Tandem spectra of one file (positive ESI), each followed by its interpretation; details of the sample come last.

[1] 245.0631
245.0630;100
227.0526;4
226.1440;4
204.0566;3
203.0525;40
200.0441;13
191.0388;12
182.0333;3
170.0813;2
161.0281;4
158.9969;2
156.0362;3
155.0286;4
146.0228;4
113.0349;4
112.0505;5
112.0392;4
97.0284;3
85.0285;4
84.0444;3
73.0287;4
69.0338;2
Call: C8H14NaO7+; most likely C8H14O7 as [M+Na]+. No structure assigned. A better scan would help confirm this. Retention time: 0.3 min.
Assigned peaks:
245.0630 C8H14NaO7+ (precursor)
227.0526 C8H12NaO6+ (loss of H2O)
203.0525 C6H12NaO6+ (loss of C2H2O)
97.0284 C5H5O2+ (loss of C3H9NaO5)
85.0285 C4H5O2+ (loss of C4H9NaO5)
73.0287 C3H5O2+ (loss of C5H9NaO5)
69.0338 C4H5O+ (loss of C4H9NaO6)

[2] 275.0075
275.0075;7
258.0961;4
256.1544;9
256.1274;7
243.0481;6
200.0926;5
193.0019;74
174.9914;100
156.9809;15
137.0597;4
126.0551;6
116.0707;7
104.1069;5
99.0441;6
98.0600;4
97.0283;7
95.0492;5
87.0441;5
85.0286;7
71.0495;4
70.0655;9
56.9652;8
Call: Likely inorganic or metal-containing ion. A better scan would help confirm this. Retention time: 0.4 min.

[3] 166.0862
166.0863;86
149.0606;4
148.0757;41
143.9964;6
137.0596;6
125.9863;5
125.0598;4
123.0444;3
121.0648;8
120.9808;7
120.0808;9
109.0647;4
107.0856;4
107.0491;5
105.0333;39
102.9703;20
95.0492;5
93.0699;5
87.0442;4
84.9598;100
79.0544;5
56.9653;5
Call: Ion formula C9H12NO2+; adduct and structure open. Retention time: 0.4 min.

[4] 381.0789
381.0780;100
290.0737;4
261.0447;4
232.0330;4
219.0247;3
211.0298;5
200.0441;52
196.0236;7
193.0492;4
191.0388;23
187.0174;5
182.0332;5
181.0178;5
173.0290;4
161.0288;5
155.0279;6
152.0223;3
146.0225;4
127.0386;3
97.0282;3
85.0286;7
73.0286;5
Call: Ion formula probably C15H18NaO10+. A better scan would help confirm this. Retention time: 0.3 min.
Assigned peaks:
381.0780 C15H18NaO10+ (precursor)
200.0441 C10H9NaO3+•
193.0492 C10H9O4+ (loss of C5H9NaO6)
173.0290 C3H9O8+
127.0386 C6H7O3+
97.0282 C5H5O2+
85.0286 C4H5O2+
73.0286 C3H5O2+

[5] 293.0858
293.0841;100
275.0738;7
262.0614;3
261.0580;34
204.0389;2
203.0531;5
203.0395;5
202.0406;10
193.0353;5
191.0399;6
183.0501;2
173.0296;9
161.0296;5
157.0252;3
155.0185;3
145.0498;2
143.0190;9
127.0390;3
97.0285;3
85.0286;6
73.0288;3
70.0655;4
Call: Small ions: 85.0286 C4H5O2+, 73.0288 C3H5O2+, 70.0655 C4H8N+. Tentative formulas, best first: C10H14N4NaO5+ (89% of fragment height). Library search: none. Retention time: 0.3 min.

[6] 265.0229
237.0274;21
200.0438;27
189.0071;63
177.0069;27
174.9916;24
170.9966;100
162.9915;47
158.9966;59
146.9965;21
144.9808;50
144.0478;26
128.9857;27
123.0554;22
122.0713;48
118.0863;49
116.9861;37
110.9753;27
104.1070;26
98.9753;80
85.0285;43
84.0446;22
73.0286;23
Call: Probably not a sample metabolite as such: calcium adduct ion, CaC7H13O8+. Retention time: 0.4 min.

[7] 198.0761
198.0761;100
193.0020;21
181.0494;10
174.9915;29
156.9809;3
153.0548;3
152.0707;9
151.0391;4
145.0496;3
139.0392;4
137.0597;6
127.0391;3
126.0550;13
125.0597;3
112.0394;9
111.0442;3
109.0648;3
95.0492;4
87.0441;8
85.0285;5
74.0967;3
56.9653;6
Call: Probably not a sample metabolite as such: calcium adduct ion, CaC3H16N3O4+. Retention time: 0.4 min.

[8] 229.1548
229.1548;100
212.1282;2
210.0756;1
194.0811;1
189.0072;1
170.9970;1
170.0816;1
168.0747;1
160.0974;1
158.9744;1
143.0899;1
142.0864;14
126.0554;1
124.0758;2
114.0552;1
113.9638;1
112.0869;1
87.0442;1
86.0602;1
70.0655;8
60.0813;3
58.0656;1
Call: [M]+ of C11H21N2O3, probably Tmap, CC(C(=O)N1CCCC1C(=O)[O-])[N+](C)(C)C. Retention time: 0.4 min.
Chance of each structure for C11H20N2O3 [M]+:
Tmap, CC(C(=O)N1CCCC1C(=O)[O-])[N+](C)(C)C (0.76)
none of these (0.24)
Assigned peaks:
229.1548 C11H21N2O3+ (precursor)
212.1282 C11H18NO3+ (loss of NH3)
170.0816 C8H12NO3+ (loss of C3H9N)
160.0974 C7H14NO3+ (loss of C4H7N)
142.0864 C7H12NO2+ (loss of C4H9NO)
126.0554 C6H8NO2+ (loss of C5H13NO)
124.0758 C7H10NO+ (loss of C4H11NO2)
114.0552 C5H8NO2+ (loss of C6H13NO)
87.0442 C4H7O2+ (loss of C7H14N2O)
86.0602 C4H8NO+ (loss of C7H13NO2)
70.0655 C4H8N+ pyrrolinium (proline/pyrrolidine immonium)
60.0813 C3H10N+ protonated trimethylamine
58.0656 C3H8N+ (loss of C8H13NO3)

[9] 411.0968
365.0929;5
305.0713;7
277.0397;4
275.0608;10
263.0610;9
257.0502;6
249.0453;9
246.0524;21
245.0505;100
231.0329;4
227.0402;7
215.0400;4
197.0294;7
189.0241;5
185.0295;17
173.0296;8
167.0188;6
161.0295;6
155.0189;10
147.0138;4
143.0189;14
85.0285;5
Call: Tentative formulas, best first: C16H19N4O7S+ (100% of fragment height). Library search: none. Retention time: 0.3 min.

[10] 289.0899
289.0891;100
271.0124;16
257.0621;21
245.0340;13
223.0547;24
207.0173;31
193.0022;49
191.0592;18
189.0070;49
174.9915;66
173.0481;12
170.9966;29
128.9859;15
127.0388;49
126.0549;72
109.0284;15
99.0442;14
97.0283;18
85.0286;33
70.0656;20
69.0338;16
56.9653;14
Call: Small ions: 85.0286 C4H5O2+, 70.0656 C4H8N+, 69.0338 C4H5O+. No formula scored well. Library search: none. Retention time: 0.4 min.

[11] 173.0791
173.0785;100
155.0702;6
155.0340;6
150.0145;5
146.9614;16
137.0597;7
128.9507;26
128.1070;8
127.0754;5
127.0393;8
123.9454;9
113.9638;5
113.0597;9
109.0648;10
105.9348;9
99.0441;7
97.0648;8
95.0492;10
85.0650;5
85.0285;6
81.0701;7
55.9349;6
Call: Ion formula probably C6H14NaO4+. A better scan would help confirm this. Retention time: 0.4 min.

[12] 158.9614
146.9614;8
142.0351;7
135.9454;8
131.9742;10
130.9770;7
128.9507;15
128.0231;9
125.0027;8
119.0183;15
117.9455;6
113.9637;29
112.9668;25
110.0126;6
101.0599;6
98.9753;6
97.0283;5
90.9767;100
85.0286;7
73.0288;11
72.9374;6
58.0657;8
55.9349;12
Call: Likely inorganic or metal-containing ion. Retention time: 0.3 min.

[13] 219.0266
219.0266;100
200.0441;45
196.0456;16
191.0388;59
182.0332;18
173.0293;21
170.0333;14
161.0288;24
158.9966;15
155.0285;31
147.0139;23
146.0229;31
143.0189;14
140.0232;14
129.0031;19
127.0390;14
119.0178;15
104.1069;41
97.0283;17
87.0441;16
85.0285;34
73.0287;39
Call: Ion formula probably C6H12KO6+. A better scan would help confirm this. Retention time: 0.3 min.

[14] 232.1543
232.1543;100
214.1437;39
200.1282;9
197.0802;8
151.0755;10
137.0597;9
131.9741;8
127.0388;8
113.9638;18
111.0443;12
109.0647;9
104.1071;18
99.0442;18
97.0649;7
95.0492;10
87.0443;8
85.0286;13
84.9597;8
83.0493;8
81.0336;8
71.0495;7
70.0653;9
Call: Ion formula C11H22NO4+; adduct and structure open. A better scan would help confirm this. Retention time: 0.4 min.
Assigned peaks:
232.1543 C11H22NO4+ (precursor)
214.1437 C11H20NO3+ (loss of H2O)
200.1282 C10H18NO3+ (loss of CH4O)
151.0755 C9H11O2+ (loss of C2H11NO2)
137.0597 C8H9O2+ (loss of C3H13NO2)
127.0388 C6H7O3+ (loss of C5H15NO)
111.0443 C6H7O2+ (loss of C5H15NO2)
109.0647 C7H9O+ (loss of C4H13NO3)
104.1071 C5H14NO+ (loss of C6H8O3)
99.0442 C5H7O2+ (loss of C6H15NO2)
97.0649 C6H9O+ (loss of C5H13NO3)
95.0492 C6H7O+ (loss of C5H15NO3)
87.0443 C4H7O2+ (loss of C7H15NO2)
85.0286 C4H5O2+ (loss of C7H17NO2)
83.0493 C5H7O+ (loss of C6H15NO3)
81.0336 C5H5O+ (loss of C6H17NO3)
71.0495 C4H7O+ (loss of C7H15NO3)
70.0653 C4H8N+ (loss of C7H14O4)

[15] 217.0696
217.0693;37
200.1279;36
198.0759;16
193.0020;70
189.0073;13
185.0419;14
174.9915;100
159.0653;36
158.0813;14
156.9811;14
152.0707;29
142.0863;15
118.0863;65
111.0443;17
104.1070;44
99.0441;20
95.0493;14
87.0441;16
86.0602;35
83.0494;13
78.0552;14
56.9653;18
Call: Ion formula probably C7H14NaO6+. Some main peaks are unassigned, so the spectrum may be mixed. Retention time: 0.4 min.

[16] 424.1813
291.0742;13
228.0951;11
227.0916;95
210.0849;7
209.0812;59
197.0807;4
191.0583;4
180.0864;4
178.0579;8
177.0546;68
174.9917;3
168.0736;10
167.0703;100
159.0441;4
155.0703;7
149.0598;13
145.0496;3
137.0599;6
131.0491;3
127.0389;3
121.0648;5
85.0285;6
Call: [M+NH4]+ of C17H26O11; a weak lead is COc1cc(C(O)C(CO)OC2OC(CO)C(O)C(O)C2O)cc(OC)c1O or something close to it. Retention time: 0.4 min.
Chance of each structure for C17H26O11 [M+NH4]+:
COc1cc(C(O)C(O)CO)cc(OC)c1OC1OC(CO)C(O)C(O)C1O (0.15)
COc1cc(C(O)C(CO)OC2OC(CO)C(O)C(O)C2O)cc(OC)c1O (0.13)
COc1cc(C(OC2OC(CO)C(O)C(O)C2O)C(O)CO)cc(OC)c1O (0.12)
COc1cc(C(O)C(O)COC2OC(CO)C(O)C(O)C2O)cc(OC)c1O (0.03)
none of these (0.57)
Assigned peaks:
291.0742 C14H13NO6+•
227.0916 C11H15O5+ (loss of C6H15NO6)
209.0812 C11H13O4+
177.0546 C10H9O3+
167.0703 C9H11O3+
159.0441 C10H7O2+
155.0703 C8H11O3+
149.0598 C9H9O2+
137.0599 C8H9O2+
121.0648 C8H9O+
85.0285 C4H5O2+

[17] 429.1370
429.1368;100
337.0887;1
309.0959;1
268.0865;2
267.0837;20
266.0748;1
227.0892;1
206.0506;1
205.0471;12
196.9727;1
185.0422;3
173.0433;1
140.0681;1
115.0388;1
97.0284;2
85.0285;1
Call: [M+Na]+ of C17H26O11; a weak lead is COc1cc(C(O)C(O)CO)cc(OC)c1OC1OC(CO)C(O)C(O)C1O or something close to it. Retention time: 0.4 min.
Chance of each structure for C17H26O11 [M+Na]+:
COc1cc(C(O)C(O)CO)cc(OC)c1OC1OC(CO)C(O)C(O)C1O (0.69)
none of these (0.31)
Assigned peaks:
429.1368 C17H26NaO11+ (precursor)
267.0837 C11H16NaO6+ (loss of C6H10O5)
205.0471 C9H10NaO4+
185.0422 C6H10NaO5+
115.0388 C5H7O3+
97.0284 C5H5O2+
85.0285 C4H5O2+

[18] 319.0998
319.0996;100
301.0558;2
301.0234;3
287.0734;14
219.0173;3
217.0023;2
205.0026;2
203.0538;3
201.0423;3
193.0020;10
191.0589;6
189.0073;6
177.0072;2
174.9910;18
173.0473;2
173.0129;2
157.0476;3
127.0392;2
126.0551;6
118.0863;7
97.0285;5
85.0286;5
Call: Ion formula probably C11H20NaO9+. A better scan would help confirm this. Retention time: 0.4 min.

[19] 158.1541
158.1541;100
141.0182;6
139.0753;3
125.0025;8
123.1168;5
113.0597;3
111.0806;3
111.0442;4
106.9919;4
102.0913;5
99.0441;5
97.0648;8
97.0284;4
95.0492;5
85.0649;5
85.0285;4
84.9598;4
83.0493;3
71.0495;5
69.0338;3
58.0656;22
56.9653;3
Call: C9H20NO+; most likely C9H19NO as [M+H]+. No structure assigned. Retention time: 0.4 min.

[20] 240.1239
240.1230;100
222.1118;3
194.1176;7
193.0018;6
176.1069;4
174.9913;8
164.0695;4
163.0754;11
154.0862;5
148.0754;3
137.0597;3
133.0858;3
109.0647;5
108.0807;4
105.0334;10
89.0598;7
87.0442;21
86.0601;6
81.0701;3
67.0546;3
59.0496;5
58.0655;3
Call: Ion formula probably C12H18NO4+. Retention time: 0.4 min.
Assigned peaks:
240.1230 C12H18NO4+ (precursor)
222.1118 C12H16NO3+ (loss of H2O)
194.1176 C11H16NO2+ (loss of CH2O2)
176.1069 C11H14NO+ (loss of CH2O2 + H2O)
163.0754 C10H11O2+ (loss of C2H7NO2)
154.0862 C8H12NO2+ (loss of C4H6O2)
148.0754 C9H10NO+ (loss of C3H8O3)
137.0597 C8H9O2+ (loss of C4H9NO2)
133.0858 C6H13O3+ (loss of C6H5NO)
109.0647 C7H9O+ (loss of C5H9NO3)
108.0807 C7H10N+ (loss of C5H8O4)
105.0334 C7H5O+ (loss of C5H13NO3)
89.0598 C4H9O2+ (loss of C8H9NO2)
87.0442 C4H7O2+ (loss of C8H11NO2)
86.0601 C4H8NO+ (loss of C8H10O3)
81.0701 C6H9+ (loss of C6H9NO4)
67.0546 C5H7+ (loss of C7H11NO4)
59.0496 C3H7O+ (loss of C9H11NO3)
58.0655 C3H8N+ (loss of C9H10O4)

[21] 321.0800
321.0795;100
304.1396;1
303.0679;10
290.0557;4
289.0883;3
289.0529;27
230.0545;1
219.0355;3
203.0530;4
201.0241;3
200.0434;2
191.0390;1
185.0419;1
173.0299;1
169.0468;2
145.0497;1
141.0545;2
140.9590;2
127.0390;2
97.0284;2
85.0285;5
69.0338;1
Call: C10H18NaO10+; most likely C10H18O10 as [M+Na]+. No structure assigned. Retention time: 0.3 min.
Chance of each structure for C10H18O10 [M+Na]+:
COC1(C(=O)O)OC(C(O)C(O)CO)C(O)C(O)C1O (in silico) (0.10)
none of these (0.90)
Assigned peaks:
321.0795 C10H18NaO10+ (precursor)
303.0679 C10H16NaO9+ (loss of H2O)
289.0529 C9H14NaO9+ (loss of CH4O)
219.0355 C4H11O10+ (loss of C6H7Na)
203.0530 C6H12NaO6+ (loss of C4H6O4)
201.0241 C4H9O9+ (loss of C6H9NaO)
185.0419 C6H10NaO5+ (loss of C4H8O5)
173.0299 C3H9O8+ (loss of C7H9NaO2)
169.0468 C6H10NaO4+ (loss of C4H8O6)
145.0497 C6H9O4+ (loss of C4H9NaO6)
141.0545 C7H9O3+ (loss of C3H9NaO7)
127.0390 C6H7O3+ (loss of C4H11NaO7)
97.0284 C5H5O2+
85.0285 C4H5O2+
69.0338 C4H5O+

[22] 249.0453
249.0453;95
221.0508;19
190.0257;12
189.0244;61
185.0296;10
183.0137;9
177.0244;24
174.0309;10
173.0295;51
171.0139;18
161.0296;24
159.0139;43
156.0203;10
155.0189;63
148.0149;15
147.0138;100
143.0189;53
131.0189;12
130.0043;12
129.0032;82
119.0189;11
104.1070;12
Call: Neutral losses: CO to 221.0508, C2H4O2 to 189.0244, CH2O2 + H2O to 185.0296. No formula scored well. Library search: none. Retention time: 0.3 min.

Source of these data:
Organism: Homo sapiens
Instrument: Q Exactive
Study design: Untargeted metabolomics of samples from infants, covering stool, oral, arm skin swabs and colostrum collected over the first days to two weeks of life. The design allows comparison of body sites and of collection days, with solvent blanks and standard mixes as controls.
Run details: time: day 4; extract: ethanol-water (9:1); method: C18 reverse phase, positive ESI, Q Exactive; material: arm skin swab
Repository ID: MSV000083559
